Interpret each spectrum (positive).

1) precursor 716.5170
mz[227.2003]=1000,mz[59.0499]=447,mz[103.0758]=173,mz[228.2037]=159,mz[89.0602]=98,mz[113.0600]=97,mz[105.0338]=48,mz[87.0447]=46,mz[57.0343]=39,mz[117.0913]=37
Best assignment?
Low-mass fragments fit 113.0600 C6H9O2+, 103.0758 C5H11O2+, 89.0602 C4H9O2+, 59.0499 C3H7O+. No confident formula. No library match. Retention 26.4 min.

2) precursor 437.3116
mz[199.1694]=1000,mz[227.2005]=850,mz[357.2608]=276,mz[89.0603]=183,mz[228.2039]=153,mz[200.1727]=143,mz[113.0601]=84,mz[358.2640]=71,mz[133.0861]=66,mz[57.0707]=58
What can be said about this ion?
Low-mass fragments fit 113.0601 C6H9O2+, 89.0603 C4H9O2+, 57.0707 C4H9+. Possible markers: 89.0603 (polyethylene glycol unit). No confident formula. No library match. Retention 26.2 min.

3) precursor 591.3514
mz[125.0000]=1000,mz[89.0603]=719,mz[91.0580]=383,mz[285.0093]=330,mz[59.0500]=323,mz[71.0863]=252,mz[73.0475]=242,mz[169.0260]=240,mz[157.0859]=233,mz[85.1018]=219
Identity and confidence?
Low-mass fragments fit 89.0603 C4H9O2+, 85.1018 C6H13+, 71.0863 C5H11+, 59.0500 C3H7O+. Possible markers: 89.0603 (polyethylene glycol unit). No confident formula. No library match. Retention 26.3 min.

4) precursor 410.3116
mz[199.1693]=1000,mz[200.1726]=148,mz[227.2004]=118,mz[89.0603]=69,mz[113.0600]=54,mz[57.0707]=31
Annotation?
Low-mass fragments fit 113.0600 C6H9O2+, 89.0603 C4H9O2+. No confident formula. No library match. Retention 26.4 min.

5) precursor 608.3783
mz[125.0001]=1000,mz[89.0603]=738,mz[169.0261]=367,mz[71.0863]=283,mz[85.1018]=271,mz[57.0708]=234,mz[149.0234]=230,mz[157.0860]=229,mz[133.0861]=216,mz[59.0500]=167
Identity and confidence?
Low-mass fragments fit 89.0603 C4H9O2+, 85.1018 C6H13+, 71.0863 C5H11+, 59.0500 C3H7O+. Possible markers: 89.0603 (polyethylene glycol unit). No confident formula. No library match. Retention 26.3 min.

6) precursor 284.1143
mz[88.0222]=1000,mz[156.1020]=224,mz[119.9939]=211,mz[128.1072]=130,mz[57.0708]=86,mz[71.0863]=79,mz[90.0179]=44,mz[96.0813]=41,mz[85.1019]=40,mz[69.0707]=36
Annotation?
Low-mass fragments fit 128.1072 C7H14NO+, 71.0863 C5H11+. No confident formula. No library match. Retention 26.3 min.

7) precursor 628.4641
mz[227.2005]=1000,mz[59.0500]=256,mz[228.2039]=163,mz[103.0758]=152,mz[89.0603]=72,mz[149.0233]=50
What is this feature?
Low-mass fragments fit 103.0758 C5H11O2+, 89.0603 C4H9O2+, 59.0500 C3H7O+. No confident formula. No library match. Retention 26.4 min.

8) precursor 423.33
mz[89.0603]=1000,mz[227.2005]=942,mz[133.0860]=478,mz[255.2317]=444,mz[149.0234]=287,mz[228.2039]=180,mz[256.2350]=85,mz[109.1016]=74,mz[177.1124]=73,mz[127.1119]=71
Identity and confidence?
Low-mass fragments fit 109.1016 C8H13+, 89.0603 C4H9O2+. Possible markers: 89.0603 (polyethylene glycol unit). No confident formula. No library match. Retention 26.3 min.

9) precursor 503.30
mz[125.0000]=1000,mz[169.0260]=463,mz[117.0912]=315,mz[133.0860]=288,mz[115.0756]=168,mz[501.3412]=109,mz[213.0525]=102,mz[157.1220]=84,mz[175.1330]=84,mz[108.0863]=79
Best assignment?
Low-mass fragments fit 117.0912 C6H13O2+, 115.0756 C6H11O2+. No confident formula. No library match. Retention 26.2 min.

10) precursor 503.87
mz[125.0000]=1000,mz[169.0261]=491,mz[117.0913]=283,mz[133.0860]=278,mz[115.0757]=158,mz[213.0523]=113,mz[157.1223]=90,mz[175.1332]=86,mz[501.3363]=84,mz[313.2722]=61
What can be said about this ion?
Low-mass fragments fit 117.0913 C6H13O2+, 115.0757 C6H11O2+. No confident formula. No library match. Retention 26.4 min.

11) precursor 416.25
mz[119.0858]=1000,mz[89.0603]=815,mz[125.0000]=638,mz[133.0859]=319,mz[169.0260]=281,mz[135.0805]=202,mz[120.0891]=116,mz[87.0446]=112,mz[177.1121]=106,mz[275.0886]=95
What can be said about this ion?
Low-mass fragments fit 119.0858 C9H11+, 89.0603 C4H9O2+, 87.0446 C4H7O2+. Possible markers: 89.0603 (polyethylene glycol unit). No confident formula. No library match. Retention 26.1 min.

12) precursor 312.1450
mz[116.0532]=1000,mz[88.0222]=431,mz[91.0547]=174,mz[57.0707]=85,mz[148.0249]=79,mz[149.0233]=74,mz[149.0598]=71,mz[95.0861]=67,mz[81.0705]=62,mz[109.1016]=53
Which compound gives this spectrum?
Low-mass fragments fit 109.1016 C8H13+, 95.0861 C7H11+, 91.0547 C7H7+, 81.0705 C6H9+. Possible markers: 91.0547 (benzyl or tropylium). No confident formula. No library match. Retention 26.3 min.

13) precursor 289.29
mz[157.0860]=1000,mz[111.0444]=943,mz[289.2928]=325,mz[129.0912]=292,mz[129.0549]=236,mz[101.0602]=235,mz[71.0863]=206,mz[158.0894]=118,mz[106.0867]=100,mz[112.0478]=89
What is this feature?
Low-mass fragments fit 71.0863 C5H11+. No confident formula. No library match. Retention 26.2 min.

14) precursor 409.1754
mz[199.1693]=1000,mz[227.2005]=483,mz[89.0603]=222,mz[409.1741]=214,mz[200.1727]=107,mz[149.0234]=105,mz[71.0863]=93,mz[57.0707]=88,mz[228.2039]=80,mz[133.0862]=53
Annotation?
Low-mass fragments fit 89.0603 C4H9O2+, 71.0863 C5H11+. Possible markers: 89.0603 (polyethylene glycol unit). No confident formula. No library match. Retention 26.3 min.

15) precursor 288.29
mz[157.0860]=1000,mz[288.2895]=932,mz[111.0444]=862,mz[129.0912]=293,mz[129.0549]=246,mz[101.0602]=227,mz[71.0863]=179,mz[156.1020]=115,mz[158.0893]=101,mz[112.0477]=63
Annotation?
Low-mass fragments fit 71.0863 C5H11+. No confident formula. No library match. Retention 26.4 min.

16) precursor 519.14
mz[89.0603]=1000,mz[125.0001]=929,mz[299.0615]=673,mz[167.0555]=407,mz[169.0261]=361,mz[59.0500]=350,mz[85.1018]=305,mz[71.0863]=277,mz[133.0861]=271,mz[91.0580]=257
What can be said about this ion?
Reads as siloxane background ion. Retention 26.2 min.

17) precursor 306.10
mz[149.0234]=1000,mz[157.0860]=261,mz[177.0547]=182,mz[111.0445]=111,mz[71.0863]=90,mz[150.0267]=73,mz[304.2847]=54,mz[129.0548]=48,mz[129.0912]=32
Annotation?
Low-mass fragments fit 111.0445 C6H7O2+, 71.0863 C5H11+. No confident formula. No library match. Retention 26.2 min.

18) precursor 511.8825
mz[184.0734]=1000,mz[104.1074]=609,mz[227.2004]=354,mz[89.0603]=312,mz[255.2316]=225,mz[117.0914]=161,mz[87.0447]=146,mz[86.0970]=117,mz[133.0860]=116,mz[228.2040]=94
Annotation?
Low-mass fragments fit 117.0914 C6H13O2+, 104.1074 C5H14NO+, 89.0603 C4H9O2+, 87.0447 C4H7O2+, 86.0970 C5H12N+. Possible markers: 104.1074 (choline), 89.0603 (polyethylene glycol unit). No confident formula. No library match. Retention 26.4 min.

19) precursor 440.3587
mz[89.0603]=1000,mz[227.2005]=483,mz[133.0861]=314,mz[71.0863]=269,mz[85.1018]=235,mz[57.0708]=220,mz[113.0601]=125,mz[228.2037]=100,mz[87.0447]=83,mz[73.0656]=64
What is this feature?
Low-mass fragments fit 113.0601 C6H9O2+, 89.0603 C4H9O2+, 87.0447 C4H7O2+, 85.1018 C6H13+, 73.0656 C4H9O+, 71.0863 C5H11+. Possible markers: 89.0603 (polyethylene glycol unit). No confident formula. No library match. Retention 26.4 min.

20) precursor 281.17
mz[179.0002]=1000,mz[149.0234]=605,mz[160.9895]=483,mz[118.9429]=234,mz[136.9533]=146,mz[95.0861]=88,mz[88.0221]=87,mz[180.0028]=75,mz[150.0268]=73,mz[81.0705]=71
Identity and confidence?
Low-mass fragments fit 95.0861 C7H11+, 81.0705 C6H9+. No confident formula. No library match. Retention 26.3 min.

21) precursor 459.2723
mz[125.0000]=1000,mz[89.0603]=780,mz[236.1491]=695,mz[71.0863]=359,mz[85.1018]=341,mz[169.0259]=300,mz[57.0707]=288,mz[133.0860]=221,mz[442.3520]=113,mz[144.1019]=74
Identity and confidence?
Low-mass fragments fit 89.0603 C4H9O2+, 85.1018 C6H13+, 71.0863 C5H11+. Possible markers: 89.0603 (polyethylene glycol unit). No confident formula. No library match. Retention 26.4 min.

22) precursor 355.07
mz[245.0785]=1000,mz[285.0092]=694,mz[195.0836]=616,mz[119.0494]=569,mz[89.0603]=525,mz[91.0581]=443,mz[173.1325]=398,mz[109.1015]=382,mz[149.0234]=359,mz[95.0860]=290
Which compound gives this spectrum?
Low-mass fragments fit 109.1015 C8H13+, 95.0860 C7H11+, 89.0603 C4H9O2+. Possible markers: 89.0603 (polyethylene glycol unit). No confident formula. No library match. Retention 26.3 min.

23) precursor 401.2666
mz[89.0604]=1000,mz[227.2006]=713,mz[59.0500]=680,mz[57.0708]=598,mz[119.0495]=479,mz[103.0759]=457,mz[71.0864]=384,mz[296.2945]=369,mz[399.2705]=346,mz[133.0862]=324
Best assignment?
Low-mass fragments fit 103.0759 C5H11O2+, 89.0604 C4H9O2+, 71.0864 C5H11+, 59.0500 C3H7O+. Possible markers: 89.0604 (polyethylene glycol unit). No confident formula. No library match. Retention 26.3 min.

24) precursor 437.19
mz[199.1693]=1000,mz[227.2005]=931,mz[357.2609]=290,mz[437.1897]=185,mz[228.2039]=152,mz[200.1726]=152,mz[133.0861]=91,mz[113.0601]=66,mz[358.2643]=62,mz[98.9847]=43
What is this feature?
Low-mass fragments fit 113.0601 C6H9O2+. No confident formula. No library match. Retention 26.2 min.

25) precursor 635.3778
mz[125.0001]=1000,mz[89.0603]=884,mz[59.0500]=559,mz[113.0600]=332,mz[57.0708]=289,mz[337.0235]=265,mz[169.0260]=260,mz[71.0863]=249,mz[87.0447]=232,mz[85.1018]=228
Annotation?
Low-mass fragments fit 113.0600 C6H9O2+, 89.0603 C4H9O2+, 87.0447 C4H7O2+, 85.1018 C6H13+, 71.0863 C5H11+, 59.0500 C3H7O+. Possible markers: 89.0603 (polyethylene glycol unit). No confident formula. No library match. Retention 26.3 min.

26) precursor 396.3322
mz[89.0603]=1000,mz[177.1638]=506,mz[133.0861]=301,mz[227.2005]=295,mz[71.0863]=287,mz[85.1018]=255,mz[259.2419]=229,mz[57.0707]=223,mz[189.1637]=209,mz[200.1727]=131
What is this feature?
Low-mass fragments fit 89.0603 C4H9O2+, 85.1018 C6H13+, 71.0863 C5H11+. Possible markers: 89.0603 (polyethylene glycol unit). No confident formula. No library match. Retention 26.4 min.

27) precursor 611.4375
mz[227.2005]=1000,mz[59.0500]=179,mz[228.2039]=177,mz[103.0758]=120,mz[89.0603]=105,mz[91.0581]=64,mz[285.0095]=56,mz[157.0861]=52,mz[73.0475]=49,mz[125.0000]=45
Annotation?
Low-mass fragments fit 103.0758 C5H11O2+, 89.0603 C4H9O2+, 59.0500 C3H7O+. No confident formula. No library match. Retention 26.4 min.

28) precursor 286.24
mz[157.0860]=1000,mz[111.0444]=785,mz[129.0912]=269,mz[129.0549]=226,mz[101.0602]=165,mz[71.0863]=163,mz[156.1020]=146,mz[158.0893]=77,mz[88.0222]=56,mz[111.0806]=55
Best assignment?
Low-mass fragments fit 101.0602 C5H9O2+, 71.0863 C5H11+. No confident formula. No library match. Retention 26.4 min.

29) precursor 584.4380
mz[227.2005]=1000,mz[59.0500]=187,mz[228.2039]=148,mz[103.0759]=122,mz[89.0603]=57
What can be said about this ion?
Low-mass fragments fit 103.0759 C5H11O2+, 89.0603 C4H9O2+, 59.0500 C3H7O+. No confident formula. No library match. Retention 26.2 min.

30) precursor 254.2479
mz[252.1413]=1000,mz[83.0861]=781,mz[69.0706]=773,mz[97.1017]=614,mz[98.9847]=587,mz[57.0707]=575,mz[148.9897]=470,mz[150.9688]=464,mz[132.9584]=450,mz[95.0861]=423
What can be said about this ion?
Low-mass fragments fit 97.1017 C7H13+, 95.0861 C7H11+, 83.0861 C6H11+, 69.0706 C5H9+. No confident formula. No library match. Retention 26.3 min.

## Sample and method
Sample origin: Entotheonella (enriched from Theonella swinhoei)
Mass spectrometer: Q Exactive
Title: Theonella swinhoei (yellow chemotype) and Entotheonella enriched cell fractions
